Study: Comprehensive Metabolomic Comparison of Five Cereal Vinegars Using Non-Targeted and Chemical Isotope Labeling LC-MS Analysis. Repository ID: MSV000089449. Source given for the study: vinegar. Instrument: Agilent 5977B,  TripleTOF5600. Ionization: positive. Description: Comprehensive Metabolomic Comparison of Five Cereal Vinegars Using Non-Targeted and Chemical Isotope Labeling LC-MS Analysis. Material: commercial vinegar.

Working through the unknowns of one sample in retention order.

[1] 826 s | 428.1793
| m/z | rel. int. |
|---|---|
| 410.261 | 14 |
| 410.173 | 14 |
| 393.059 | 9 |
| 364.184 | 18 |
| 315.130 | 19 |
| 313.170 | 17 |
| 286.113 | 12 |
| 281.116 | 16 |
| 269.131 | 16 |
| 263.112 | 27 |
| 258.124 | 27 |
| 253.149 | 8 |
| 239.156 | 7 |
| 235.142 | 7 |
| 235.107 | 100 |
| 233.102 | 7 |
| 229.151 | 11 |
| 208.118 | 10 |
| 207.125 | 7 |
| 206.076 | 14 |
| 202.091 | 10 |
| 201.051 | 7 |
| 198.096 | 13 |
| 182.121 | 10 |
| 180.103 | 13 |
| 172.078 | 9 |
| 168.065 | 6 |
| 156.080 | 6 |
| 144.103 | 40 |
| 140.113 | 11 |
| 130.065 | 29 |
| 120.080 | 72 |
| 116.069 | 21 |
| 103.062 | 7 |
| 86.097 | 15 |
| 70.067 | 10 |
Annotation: Small ions: 144.103 C7H14NO2+, 130.065 C9H8N+, 86.097 C5H12N+. Possible markers: 130.065 (indole methylene), 86.097 (leucine or isoleucine immonium). Formula: undetermined. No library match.

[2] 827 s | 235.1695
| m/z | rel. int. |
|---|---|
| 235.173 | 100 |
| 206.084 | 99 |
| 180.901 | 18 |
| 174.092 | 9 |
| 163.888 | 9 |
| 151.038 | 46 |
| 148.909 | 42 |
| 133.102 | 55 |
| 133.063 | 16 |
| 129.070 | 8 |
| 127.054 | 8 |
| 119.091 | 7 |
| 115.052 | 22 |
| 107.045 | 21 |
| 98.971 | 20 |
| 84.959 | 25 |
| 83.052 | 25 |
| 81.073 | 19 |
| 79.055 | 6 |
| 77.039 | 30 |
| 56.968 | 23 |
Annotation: Small ions: 133.102 C10H13+, 79.055 C6H7+, 77.039 C6H5+. Formula: undetermined. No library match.

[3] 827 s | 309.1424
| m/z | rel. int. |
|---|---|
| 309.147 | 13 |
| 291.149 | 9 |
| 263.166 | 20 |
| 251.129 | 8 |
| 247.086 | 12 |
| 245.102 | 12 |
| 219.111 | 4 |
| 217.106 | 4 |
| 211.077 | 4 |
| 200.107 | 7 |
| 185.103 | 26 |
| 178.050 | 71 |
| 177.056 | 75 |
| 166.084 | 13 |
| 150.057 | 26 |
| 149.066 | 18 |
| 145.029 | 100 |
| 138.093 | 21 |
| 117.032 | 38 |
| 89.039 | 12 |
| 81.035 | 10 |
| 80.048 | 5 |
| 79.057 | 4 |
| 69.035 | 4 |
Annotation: Ion formula probably C15H21N2O5+. This spectrum alone may not be enough to confirm it. Confidence 0.70.
Annotated peaks: m/z 309.147 C15H21N2O5+ precursor; m/z 251.129 C14H19O4+ (loss of CH2N2O); m/z 200.107 C13H14NO+ (loss of C2H7NO4); m/z 178.050 C9H8NO3+ (loss of C6H13NO2); m/z 177.056 C10H9O3+ (loss of C5H12N2O2); m/z 145.029 C9H5O2+ (loss of C6H16N2O3); m/z 138.093 C8H12NO+ (loss of C7H9NO4); m/z 89.039 C7H5+; m/z 69.035 C4H5O+

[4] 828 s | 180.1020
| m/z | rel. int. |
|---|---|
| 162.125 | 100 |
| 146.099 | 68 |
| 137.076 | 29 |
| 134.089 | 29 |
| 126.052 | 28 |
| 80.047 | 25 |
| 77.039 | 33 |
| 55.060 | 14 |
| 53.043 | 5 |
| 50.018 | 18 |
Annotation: Ion formula probably C10H14NO2+. Some main peaks are unassigned, so the spectrum may be mixed.

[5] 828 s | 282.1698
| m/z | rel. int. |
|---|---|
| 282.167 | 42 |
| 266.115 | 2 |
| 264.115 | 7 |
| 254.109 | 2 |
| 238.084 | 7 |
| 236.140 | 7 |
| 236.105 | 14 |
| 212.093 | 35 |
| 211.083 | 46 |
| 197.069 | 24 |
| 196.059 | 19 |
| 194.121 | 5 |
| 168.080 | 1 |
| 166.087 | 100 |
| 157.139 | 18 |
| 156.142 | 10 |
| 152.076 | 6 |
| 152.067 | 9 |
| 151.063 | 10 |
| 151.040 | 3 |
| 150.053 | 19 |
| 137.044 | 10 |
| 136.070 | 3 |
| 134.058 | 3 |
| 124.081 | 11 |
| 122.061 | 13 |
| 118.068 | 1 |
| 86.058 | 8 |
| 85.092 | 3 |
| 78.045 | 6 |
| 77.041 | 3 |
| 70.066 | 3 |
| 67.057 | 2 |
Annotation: Likely formula C15H23NO4 ([M+H]+, ion C15H24NO4+). Confidence 0.90.
Annotated peaks: m/z 212.093 C10H14NO4+ (loss of C5H10); m/z 166.087 C9H12NO2+ (loss of C6H12O2); m/z 122.061 C7H8NO+ (loss of C8H16O3)
Structure candidates for C15H23NO4 [M+H]+, most likely first: ethyl 4-[bis(2-hydroxypropyl)amino]benzoate, CCOC(=O)c1ccc(N(CC(C)O)CC(C)O)cc1, p=23%; 3-[2,5-dimethoxy-N-(2-methylpropyl)anilino]propanoic acid, COc1ccc(OC)c(N(CCC(=O)O)CC(C)C)c1, p=4%; not listed, p=73%

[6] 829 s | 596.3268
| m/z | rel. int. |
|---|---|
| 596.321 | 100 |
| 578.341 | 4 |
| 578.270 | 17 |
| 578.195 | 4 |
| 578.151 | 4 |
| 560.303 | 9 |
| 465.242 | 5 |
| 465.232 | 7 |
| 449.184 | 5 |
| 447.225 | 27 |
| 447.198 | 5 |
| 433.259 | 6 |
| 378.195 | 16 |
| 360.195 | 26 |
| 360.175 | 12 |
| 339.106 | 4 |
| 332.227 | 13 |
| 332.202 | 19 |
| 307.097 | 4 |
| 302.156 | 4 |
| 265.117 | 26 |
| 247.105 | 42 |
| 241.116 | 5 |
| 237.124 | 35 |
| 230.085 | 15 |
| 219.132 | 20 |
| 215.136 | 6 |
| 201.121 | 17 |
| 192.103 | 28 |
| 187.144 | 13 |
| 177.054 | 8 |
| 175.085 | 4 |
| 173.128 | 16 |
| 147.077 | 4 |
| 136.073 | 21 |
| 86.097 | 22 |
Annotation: Small ions: 86.097 C5H12N+. Possible markers: 86.097 (leucine or isoleucine immonium). Formula: undetermined. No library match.

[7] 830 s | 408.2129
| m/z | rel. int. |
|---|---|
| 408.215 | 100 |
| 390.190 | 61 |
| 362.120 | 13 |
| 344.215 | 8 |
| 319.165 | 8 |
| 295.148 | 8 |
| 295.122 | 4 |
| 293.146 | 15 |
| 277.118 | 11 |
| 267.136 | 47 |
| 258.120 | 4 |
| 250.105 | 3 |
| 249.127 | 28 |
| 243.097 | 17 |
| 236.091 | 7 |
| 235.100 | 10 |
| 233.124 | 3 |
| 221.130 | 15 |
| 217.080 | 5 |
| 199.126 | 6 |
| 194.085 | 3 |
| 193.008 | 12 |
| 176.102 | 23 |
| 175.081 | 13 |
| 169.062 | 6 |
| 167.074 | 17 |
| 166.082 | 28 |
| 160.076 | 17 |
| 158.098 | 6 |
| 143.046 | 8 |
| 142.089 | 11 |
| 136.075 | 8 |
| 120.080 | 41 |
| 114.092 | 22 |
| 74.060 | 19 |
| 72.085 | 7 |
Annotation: Small ions: 114.092 C6H12NO+, 74.060 C3H8NO+. Formula: undetermined. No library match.

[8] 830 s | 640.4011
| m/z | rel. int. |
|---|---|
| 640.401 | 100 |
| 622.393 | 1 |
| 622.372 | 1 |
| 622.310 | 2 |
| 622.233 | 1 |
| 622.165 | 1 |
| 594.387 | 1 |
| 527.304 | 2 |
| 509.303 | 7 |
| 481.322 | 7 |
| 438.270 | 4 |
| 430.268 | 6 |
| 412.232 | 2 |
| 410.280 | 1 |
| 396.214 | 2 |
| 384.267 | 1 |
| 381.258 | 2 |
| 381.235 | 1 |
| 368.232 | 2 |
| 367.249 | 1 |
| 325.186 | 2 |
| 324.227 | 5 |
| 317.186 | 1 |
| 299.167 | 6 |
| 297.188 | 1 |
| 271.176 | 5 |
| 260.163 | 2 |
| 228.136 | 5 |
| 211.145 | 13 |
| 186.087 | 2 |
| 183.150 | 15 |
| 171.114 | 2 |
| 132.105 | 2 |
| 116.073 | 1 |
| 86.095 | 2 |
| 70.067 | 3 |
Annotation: Likely formula C30H53N7O8 ([M+H]+, ion C30H54N7O8+). Confidence 0.88.
Annotated peaks: m/z 640.401 C30H54N7O8+ precursor; m/z 622.393 C30H52N7O7+ (loss of H2O); m/z 527.304 C25H43N4O8+ (loss of C5H11N3); m/z 481.322 C21H45N4O8+ (loss of C9H9N3); m/z 396.214 C19H30N3O6+; m/z 381.235 C15H33N4O7+; m/z 368.232 C17H30N5O4+; m/z 367.249 C21H35O5+; m/z 324.227 C17H30N3O3+; m/z 317.186 C18H25N2O3+; m/z 299.167 C8H23N6O6+; m/z 297.188 C9H25N6O5+; m/z 271.176 C12H23N4O3+; m/z 211.145 C11H19N2O2+; m/z 186.087 C7H12N3O3+; m/z 183.150 C10H19N2O+; m/z 171.114 C8H15N2O2+
